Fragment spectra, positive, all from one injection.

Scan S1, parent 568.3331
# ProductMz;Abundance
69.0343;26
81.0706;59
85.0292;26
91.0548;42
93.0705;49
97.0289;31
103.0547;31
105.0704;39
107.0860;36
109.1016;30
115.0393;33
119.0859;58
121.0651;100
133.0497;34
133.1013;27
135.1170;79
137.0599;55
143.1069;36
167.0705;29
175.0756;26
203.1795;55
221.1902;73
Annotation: Tentative composition C26H50NO12+. CE 27.5.
Peaks:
  221.1902: C15H25O+
  203.1795: C15H23+
  175.0756: C11H11O2+
  167.0705: C9H11O3+
  143.1069: C8H15O2+
  137.0599: C8H9O2+
  135.1170: C10H15+
  133.1013: C10H13+
  133.0497: C5H9O4+
  121.0651: C8H9O+
  119.0859: C9H11+
  115.0393: C5H7O3+
  109.1016: C8H13+
  107.0860: C8H11+
  105.0704: C8H9+
  103.0547: C8H7+
  97.0289: C5H5O2+
  93.0705: C7H9+
  91.0548: C7H7+
  85.0292: C4H5O2+
  81.0706: C6H9+
  69.0343: C4H5O+

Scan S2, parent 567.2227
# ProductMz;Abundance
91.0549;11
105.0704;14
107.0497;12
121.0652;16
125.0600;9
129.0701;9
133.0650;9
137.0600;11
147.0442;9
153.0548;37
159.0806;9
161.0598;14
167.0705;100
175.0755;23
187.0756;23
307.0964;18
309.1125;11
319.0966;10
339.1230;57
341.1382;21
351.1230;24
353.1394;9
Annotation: Tentative composition C31H35O10+. CE 27.5.
Peaks:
  353.1394: C21H21O5+
  351.1230: C21H19O5+
  341.1382: C20H21O5+
  339.1230: C20H19O5+
  319.0966: C20H15O4+
  309.1125: C19H17O4+
  307.0964: C19H15O4+
  187.0756: C12H11O2+
  175.0755: C11H11O2+
  167.0705: C9H11O3+
  161.0598: C10H9O2+
  159.0806: C11H11O+
  153.0548: C8H9O3+
  147.0442: C9H7O2+
  137.0600: C8H9O2+
  133.0650: C9H9O+
  129.0701: C10H9+
  125.0600: C7H9O2+
  121.0652: C8H9O+
  107.0497: C7H7O+
  105.0704: C8H9+
  91.0549: C7H7+

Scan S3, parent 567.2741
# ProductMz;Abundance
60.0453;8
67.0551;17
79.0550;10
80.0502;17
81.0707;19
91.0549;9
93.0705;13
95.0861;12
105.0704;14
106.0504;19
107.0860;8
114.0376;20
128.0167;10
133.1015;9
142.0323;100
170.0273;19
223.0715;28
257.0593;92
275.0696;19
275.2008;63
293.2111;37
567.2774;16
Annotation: Tentative composition C28H43N2O8S+. CE 27.5.
Peaks:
  567.2774: precursor
  293.2111: C18H29O3+
  275.2008: C18H27O2+
  275.0696: C10H15N2O5S+
  257.0593: C10H13N2O4S+
  223.0715: C10H11N2O4+
  170.0273: C7H8NO2S+
  142.0323: C6H8NOS+
  133.1015: C10H13+
  128.0167: C5H6NOS+
  114.0376: C5H8NS+
  107.0860: C8H11+
  106.0504: C3H8NO3+
  105.0704: C8H9+
  95.0861: C7H11+
  93.0705: C7H9+
  91.0549: C7H7+
  81.0707: C6H9+
  80.0502: C5H6N+
  79.0550: C6H7+
  67.0551: C5H7+
  60.0453: C2H6NO+

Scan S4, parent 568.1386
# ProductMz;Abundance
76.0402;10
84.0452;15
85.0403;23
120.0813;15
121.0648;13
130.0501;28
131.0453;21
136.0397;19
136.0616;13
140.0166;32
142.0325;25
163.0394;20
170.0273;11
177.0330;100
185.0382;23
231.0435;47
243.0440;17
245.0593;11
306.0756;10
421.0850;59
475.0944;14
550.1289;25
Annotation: Tentative formulas, best first: C27H26N3O9S+ (92% of fragment height). Neutral losses: H2O to 550.1289. By mass alone: 136.0616 C5H6N5+, 130.0501 C5H8NO3+, 121.0648 C8H9O+, 120.0813 C8H10N+, 85.0403 C3H5N2O+. Commonly read as 120.0813 (phenylalanine immonium), though other structures fit. CE 27.5.

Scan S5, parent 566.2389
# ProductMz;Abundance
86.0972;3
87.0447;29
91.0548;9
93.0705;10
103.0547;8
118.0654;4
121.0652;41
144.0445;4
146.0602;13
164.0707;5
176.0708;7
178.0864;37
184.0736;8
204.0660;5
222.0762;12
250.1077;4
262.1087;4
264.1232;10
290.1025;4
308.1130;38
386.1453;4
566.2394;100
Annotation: Tentative composition C31H36NO9+. CE 27.5.
Peaks:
  566.2394: precursor
  386.1453: C17H24NO9+
  308.1130: C15H18NO6+
  290.1025: C15H16NO5+
  264.1232: C14H18NO4+
  262.1087: C14H16NO4+
  250.1077: C13H16NO4+
  222.0762: C11H12NO4+
  204.0660: C11H10NO3+
  184.0736: C9H12O4+•
  178.0864: C10H12NO2+
  176.0708: C10H10NO2+
  164.0707: C9H10NO2+
  146.0602: C9H8NO+
  144.0445: C9H6NO+
  121.0652: C8H9O+
  118.0654: C8H8N+
  103.0547: C8H7+
  93.0705: C7H9+
  91.0548: C7H7+
  87.0447: C4H7O2+
  86.0972: C5H12N+

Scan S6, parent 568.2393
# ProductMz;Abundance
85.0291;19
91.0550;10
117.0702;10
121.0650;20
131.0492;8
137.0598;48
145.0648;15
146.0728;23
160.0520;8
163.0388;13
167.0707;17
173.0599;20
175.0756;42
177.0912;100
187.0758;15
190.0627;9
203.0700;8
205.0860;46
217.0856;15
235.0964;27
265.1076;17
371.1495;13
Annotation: Tentatively Isoeucommin A, COc1cc(C2OCC3C(c4cc(OC)c(O)c(OC)c4)OCC23)ccc1OC1OC(CO)C(O)C(O)C1O or a related isomer (C27H34O12, [M+NH4]+). Class: Lignan glycosides. CE 27.5.
Peaks:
  371.1495: C21H23O6+
  265.1076: C14H17O5+
  235.0964: C13H15O4+
  217.0856: C13H13O3+
  205.0860: C12H13O3+
  203.0700: C12H11O3+
  187.0758: C12H11O2+
  177.0912: C11H13O2+
  175.0756: C11H11O2+
  173.0599: C11H9O2+
  167.0707: C9H11O3+
  163.0388: C9H7O3+
  146.0728: C10H10O+•
  145.0648: C10H9O+
  137.0598: C8H9O2+
  131.0492: C9H7O+
  121.0650: C8H9O+
  117.0702: C9H9+
  91.0550: C7H7+
  85.0291: C4H5O2+
Possible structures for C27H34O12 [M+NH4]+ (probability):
  Eucommin A, COc1cc(C2OCC3C(c4cc(OC)c(OC5OC(CO)C(O)C(O)C5O)c(OC)c4)OCC23)ccc1O, p=0.16
  Isoeucommin A, COc1cc(C2OCC3C(c4cc(OC)c(O)c(OC)c4)OCC23)ccc1OC1OC(CO)C(O)C(O)C1O, p=0.08
  something else, p=0.76

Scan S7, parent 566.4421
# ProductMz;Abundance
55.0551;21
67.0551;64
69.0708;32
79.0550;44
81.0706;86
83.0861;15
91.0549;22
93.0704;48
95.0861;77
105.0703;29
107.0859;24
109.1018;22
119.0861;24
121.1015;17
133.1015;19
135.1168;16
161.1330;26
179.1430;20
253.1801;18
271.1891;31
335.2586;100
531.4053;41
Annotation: Tentative composition C33H60NO6+. CE 27.5.
Peaks:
  531.4053: C33H55O5+ loss of H2O + NH3
  335.2586: C21H35O3+
  253.1801: C15H25O3+
  179.1430: C12H19O+
  161.1330: C12H17+
  135.1168: C10H15+
  133.1015: C10H13+
  121.1015: C9H13+
  119.0861: C9H11+
  109.1018: C8H13+
  107.0859: C8H11+
  105.0703: C8H9+
  95.0861: C7H11+
  93.0704: C7H9+
  91.0549: C7H7+
  83.0861: C6H11+
  81.0706: C6H9+
  79.0550: C6H7+
  69.0708: C5H9+
  67.0551: C5H7+
  55.0551: C4H7+

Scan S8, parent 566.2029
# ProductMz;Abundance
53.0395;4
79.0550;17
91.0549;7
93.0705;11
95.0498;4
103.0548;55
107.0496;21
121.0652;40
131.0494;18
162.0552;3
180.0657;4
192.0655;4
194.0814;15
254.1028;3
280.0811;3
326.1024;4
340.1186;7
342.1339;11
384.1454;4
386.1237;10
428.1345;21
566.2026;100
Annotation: Tentative formulas, best first: C30H32NO10+ (88% of fragment height). If C30H32NO10+: peaks explained: 428.1345 C22H22NO8+, 386.1237 C20H20NO7+, 384.1454 C21H22NO6+, 342.1339 C19H20NO5+, 340.1186 C19H18NO5+, 326.1024 C18H16NO5+, 254.1028 C12H16NO5+, 194.0814 C10H12NO3+, 192.0655 C10H10NO3+, 180.0657 C9H10NO3+, 162.0552 C9H8NO2+, 131.0494 C9H7O+, 121.0652 C8H9O+, 107.0496 C7H7O+, 103.0548 C8H7+, 95.0498 C6H7O+, 93.0705 C7H9+, 91.0549 C7H7+, 79.0550 C6H7+, 53.0395 C4H5+. CE 27.5.

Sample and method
Study organism: Osmanthus fragrans
Acquired on: Q Exactive
Project: Reference metabolome of Osmanthus fragrans, several tissues, redundant spectra removed
